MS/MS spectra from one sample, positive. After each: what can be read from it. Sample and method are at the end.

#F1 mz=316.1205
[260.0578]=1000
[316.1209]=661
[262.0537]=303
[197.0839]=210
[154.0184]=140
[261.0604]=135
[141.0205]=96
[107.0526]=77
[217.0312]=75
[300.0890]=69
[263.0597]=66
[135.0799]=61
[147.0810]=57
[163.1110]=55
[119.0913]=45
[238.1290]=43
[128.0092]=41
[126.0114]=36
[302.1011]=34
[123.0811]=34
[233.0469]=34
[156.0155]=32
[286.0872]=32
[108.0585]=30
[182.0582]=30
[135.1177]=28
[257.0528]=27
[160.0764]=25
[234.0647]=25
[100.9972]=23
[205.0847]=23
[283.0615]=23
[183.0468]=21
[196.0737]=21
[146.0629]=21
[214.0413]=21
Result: [M+H]+ of C17H18ClN3O, probably Bumetrizole, Cc1cc(-n2nc3ccc(Cl)cc3n2)c(O)c(C(C)(C)C)c1. Estimated probability 0.87. Observed at 8.2 min.
Peaks: m/z 147.0810 C10H11O+ loss of C7H8ClN3; m/z 154.0184 C8H7ClO+•; m/z 197.0839 C10H14ClN2+ loss of C7H5NO; m/z 260.0578 C13H11ClN3O+ (piece *c1cc(C)cc(-n2nc3ccc(Cl)cc3n2)c1O); m/z 300.0890 C16H15ClN3O+ loss of CH4; m/z 316.1209 precursor
Ranked candidates for C17H18ClN3O [M+H]+: Bumetrizole, Cc1cc(-n2nc3ccc(Cl)cc3n2)c(O)c(C(C)(C)C)c1 0.87; something else 0.13

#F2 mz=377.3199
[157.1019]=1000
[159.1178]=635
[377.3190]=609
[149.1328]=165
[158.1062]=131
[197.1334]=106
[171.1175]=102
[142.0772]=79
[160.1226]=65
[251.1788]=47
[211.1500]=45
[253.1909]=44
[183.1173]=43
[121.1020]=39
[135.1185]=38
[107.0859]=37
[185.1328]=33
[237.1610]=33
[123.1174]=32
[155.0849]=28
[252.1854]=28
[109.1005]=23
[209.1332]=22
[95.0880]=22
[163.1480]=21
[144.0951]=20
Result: Ion formula probably C28H41+. Estimated probability 0.75. Observed at 8.0 min.
Peaks: m/z 149.1328 C11H17+; m/z 157.1019 C12H13+; m/z 159.1178 C12H15+; m/z 171.1175 C13H15+; m/z 183.1173 C14H15+ loss of C14H26; m/z 197.1334 C15H17+ loss of C13H24; m/z 211.1500 C16H19+ loss of C12H22; m/z 251.1788 C19H23+ loss of C9H18; m/z 377.3190 precursor

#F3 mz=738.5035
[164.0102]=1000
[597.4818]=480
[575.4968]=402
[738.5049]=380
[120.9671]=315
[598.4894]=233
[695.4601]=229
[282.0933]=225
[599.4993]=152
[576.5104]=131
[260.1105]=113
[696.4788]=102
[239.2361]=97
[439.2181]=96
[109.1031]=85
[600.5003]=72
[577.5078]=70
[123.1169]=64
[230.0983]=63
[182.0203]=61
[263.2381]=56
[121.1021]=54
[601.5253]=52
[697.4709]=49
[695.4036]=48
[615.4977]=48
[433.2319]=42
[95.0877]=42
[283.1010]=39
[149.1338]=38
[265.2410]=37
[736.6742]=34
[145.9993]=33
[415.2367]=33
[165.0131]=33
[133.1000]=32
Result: C39H74NNaO8P+; most likely C39H74NO8P as [M+Na]+. No structure assigned. Estimated probability 0.95. Observed at 8.1 min.
Peaks: m/z 121.1021 C9H13+; m/z 123.1169 C9H15+; m/z 182.0203 C2H10NNaO5P+; m/z 230.0983 C17H12N+; m/z 263.2381 C18H31O+; m/z 433.2319 C19H39NaO7P+; m/z 599.4993 C37H68NaO4+ loss of C2H6NO4P; m/z 615.4977 C37H68NaO5+ loss of C2H6NO3P; m/z 695.4601 C37H69NaO8P+ loss of C2H5N; m/z 738.5049 precursor

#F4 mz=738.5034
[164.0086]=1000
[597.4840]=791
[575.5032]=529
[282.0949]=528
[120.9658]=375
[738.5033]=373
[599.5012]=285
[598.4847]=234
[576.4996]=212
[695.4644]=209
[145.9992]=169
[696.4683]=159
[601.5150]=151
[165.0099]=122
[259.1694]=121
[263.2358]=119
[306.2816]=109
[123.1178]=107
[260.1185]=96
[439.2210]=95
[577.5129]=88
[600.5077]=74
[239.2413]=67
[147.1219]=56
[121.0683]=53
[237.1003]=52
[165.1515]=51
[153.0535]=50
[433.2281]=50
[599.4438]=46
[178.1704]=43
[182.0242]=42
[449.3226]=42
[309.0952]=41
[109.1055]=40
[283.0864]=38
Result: C39H74NNaO8P+; most likely C39H74NO8P as [M+Na]+. No structure assigned. Likely class: Glycerophospholipids. Estimated probability 0.93. Observed at 8.1 min.
Peaks: m/z 123.1178 C9H15+; m/z 145.9992 C2H6NNaO3P+; m/z 153.0535 C6H10NaO3+; m/z 164.0086 C2H8NNaO4P+; m/z 263.2358 C16H32NaO+; m/z 306.2816 C20H36NO+; m/z 439.2210 C21H37NaO6P+; m/z 597.4840 C37H66NaO4+ loss of C2H8NO4P; m/z 599.5012 C37H68NaO4+ loss of C2H6NO4P; m/z 601.5150 C37H70NaO4+ loss of C2H4NO4P; m/z 695.4644 C37H69NaO8P+ loss of C2H5N; m/z 738.5033 precursor

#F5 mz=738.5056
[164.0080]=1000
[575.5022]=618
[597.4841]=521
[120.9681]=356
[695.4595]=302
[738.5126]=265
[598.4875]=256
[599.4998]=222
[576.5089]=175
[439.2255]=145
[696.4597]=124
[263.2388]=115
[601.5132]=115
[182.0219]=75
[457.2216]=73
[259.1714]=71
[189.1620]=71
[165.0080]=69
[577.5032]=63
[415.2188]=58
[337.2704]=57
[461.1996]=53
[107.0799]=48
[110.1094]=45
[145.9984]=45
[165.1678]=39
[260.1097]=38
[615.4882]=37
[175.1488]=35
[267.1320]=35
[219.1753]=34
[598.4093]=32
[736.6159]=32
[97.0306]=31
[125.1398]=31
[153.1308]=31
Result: C39H74NNaO8P+; most likely C39H74NO8P as [M+Na]+. No structure assigned. Estimated probability 0.95. Observed at 8.0 min.
Peaks: m/z 120.9681 C2H2O4P+; m/z 145.9984 C2H6NNaO3P+; m/z 164.0080 C2H8NNaO4P+; m/z 259.1714 C17H23O2+; m/z 263.2388 C18H31O+; m/z 337.2704 C19H38NaO3+; m/z 439.2255 C21H37NaO6P+; m/z 597.4841 C37H66NaO4+ loss of C2H8NO4P; m/z 599.4998 C37H68NaO4+ loss of C2H6NO4P; m/z 696.4597 C36H68NNaO8P+ loss of C3H6; m/z 738.5126 precursor

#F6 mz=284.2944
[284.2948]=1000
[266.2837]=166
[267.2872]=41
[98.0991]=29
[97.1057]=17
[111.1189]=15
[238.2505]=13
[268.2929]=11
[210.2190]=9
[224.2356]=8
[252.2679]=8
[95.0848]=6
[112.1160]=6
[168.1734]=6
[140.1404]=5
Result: C18H38NO+; most likely C18H37NO as [M+H]+. No structure assigned. A better scan would help confirm this. Estimated probability 0.81. Observed at 8.5 min.
Peaks: m/z 252.2679 C17H34N+ loss of CH4O; m/z 266.2837 C18H36N+ loss of H2O; m/z 284.2948 precursor

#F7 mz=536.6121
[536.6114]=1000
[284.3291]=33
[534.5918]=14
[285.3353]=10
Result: Ion formula C37H78N+; adduct and structure open. A better scan would help confirm this. Observed at 8.2 min.

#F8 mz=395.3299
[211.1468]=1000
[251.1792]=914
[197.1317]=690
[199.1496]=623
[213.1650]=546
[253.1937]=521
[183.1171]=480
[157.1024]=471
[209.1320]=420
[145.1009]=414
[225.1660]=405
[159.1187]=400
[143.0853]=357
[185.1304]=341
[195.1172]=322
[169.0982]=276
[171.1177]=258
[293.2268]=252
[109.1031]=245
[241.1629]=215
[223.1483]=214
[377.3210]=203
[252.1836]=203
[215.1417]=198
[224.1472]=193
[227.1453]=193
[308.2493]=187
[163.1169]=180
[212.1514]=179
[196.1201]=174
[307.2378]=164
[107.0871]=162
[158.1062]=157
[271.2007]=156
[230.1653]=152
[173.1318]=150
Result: Ion formula C28H43O+; adduct and structure open. Observed at 8.0 min.

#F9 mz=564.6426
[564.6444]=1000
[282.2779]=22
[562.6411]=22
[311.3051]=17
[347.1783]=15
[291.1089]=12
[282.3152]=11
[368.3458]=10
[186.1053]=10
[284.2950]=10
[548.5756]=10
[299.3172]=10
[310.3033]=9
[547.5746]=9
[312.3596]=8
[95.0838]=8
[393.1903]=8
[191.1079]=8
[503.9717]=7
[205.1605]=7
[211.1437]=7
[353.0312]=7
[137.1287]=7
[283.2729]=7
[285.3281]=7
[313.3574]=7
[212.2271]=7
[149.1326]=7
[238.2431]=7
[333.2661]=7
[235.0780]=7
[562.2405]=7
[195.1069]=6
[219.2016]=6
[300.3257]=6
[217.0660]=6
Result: Ion formula probably C39H82N+. Observed at 8.3 min.

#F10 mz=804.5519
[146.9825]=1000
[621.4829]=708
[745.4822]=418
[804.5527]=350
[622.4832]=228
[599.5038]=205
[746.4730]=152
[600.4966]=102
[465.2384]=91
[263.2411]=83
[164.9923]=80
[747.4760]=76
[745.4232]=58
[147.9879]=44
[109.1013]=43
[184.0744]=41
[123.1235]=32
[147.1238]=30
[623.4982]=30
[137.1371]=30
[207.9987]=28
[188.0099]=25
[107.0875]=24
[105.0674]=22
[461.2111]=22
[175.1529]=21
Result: A weak lead: PC 36:4, C44H80NO8P, [M+Na]+. Estimated probability 0.55. Observed at 8.1 min.
Peaks: m/z 109.1013 C8H13+; m/z 146.9825 C2H5NaO4P+; m/z 164.9923 C2H7NaO5P+; m/z 465.2384 C23H39NaO6P+; m/z 745.4822 C41H71NaO8P+ loss of C3H9N; m/z 746.4730 C40H70NNaO8P+ loss of C4H10; m/z 804.5527 precursor

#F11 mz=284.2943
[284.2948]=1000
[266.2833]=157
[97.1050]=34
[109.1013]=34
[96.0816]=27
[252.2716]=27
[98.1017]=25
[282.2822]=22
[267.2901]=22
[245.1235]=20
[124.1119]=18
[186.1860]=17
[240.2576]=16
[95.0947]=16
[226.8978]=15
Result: Ion formula C18H38NO+; adduct and structure open. A better scan would help confirm this. Observed at 8.5 min.

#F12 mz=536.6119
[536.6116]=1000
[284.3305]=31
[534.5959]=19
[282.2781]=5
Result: Ion formula probably C37H78N+. Estimated probability 0.54. Observed at 8.2 min.
Peaks: m/z 284.3305 C19H42N+; m/z 536.6116 precursor
Ranked candidates for C37H77N [M+H]+: N-methyl-N-octadecyloctadecan-1-amine, CCCCCCCCCCCCCCCCCCN(C)CCCCCCCCCCCCCCCCCC 0.20; something else 0.80

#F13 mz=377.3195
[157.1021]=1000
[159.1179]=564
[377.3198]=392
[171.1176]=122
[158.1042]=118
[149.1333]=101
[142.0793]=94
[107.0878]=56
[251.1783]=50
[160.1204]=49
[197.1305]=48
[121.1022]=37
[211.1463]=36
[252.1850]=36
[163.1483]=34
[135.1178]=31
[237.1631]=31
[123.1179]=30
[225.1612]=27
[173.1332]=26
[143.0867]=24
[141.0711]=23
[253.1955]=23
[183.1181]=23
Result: Ion formula probably C28H41+. Estimated probability 0.75. Observed at 8.0 min.
Peaks: m/z 149.1333 C11H17+; m/z 157.1021 C12H13+; m/z 159.1179 C12H15+; m/z 171.1176 C13H15+; m/z 377.3198 precursor

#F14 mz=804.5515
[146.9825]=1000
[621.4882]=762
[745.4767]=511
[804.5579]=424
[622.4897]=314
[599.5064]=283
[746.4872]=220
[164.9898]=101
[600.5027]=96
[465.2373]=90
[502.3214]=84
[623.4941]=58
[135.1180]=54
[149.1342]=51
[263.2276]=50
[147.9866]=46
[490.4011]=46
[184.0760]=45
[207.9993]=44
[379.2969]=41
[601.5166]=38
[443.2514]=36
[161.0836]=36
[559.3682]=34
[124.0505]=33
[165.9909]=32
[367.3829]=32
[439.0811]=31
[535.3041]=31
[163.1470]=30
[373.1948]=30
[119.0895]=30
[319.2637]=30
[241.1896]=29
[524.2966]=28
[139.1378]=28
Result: A weak lead: PC 36:4, C44H80NO8P, [M+Na]+. Estimated probability 0.58. Observed at 8.1 min.
Peaks: m/z 135.1180 C10H15+; m/z 146.9825 C2H5NaO4P+; m/z 184.0760 C12H10NO+; m/z 207.9993 C3H8NNaO6P+; m/z 600.5027 C38H66NO4+; m/z 745.4767 C41H71NaO8P+ loss of C3H9N; m/z 746.4872 C41H72NaO8P+•; m/z 804.5579 precursor

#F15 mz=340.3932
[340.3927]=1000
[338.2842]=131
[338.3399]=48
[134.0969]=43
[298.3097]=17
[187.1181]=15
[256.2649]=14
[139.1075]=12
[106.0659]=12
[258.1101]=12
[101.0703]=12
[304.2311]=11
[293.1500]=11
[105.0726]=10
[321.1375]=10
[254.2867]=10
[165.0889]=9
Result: Low-mass fragments fit 134.0969 C9H12N+, 106.0659 C7H8N+, 101.0703 C4H9N2O+. Observed at 8.3 min.

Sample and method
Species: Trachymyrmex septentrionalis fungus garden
Instrument: maXis
Study design: Fungus garden of the leafcutter-like ant Trachymyrmex septentrionalis was deconstructed into fungus garden samples, corn flour substrate, ant trash and ants. Extracts were profiled by LC-MS/MS to map the chemistry of each component.
Material: fungus garden
Extract: dichloromethane:methanol 2:1
Method: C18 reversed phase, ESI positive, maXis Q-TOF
Title: 3D Trachymyrmex septentrionalis fungus garden deconstruction
Tags: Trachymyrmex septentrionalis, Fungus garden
